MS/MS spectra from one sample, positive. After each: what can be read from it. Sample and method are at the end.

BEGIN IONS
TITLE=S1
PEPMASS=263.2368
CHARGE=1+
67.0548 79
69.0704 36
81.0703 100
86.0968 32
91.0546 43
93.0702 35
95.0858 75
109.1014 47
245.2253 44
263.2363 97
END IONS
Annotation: Low-mass fragments fit 109.1014 C8H13+, 95.0858 C7H11+, 93.0702 C7H9+, 91.0546 C7H7+, 81.0703 C6H9+, 69.0704 C5H9+, 67.0548 C5H7+. Often a marker: 91.0546 (benzyl or tropylium); isomers are possible. No confident formula. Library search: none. RT 1.4 min.

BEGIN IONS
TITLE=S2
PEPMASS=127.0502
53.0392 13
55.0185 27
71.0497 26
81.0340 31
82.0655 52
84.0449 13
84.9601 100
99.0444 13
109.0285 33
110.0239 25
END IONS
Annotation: C5H7N2O2+; most likely C5H6N2O2 as [M+H]+. No structure assigned. RT 1.4 min.

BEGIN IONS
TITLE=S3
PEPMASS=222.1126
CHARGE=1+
58.0658 49 C3H8N+
91.0546 62 C7H7+
108.0685 43
119.0492 43 C8H7O+
120.0809 63 C8H10N+
172.9520 80
176.9804 47
185.0823 52
186.0898 100
222.1119 99 C12H16NO3+ precursor
END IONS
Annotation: C12H16NO3+; most likely C12H15NO3 as [M+H]+. No structure assigned. Estimated probability 0.72. RT 1.4 min.

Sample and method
Sample origin: Mus musculus
Instrument: Q Exactive Plus
Material: oesophagus
Treatment: infected, benznidazole
Strain: C3H/HeJ
Method: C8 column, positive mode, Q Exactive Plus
Health: acute Chagas disease
Time: 17 days after infection
Study: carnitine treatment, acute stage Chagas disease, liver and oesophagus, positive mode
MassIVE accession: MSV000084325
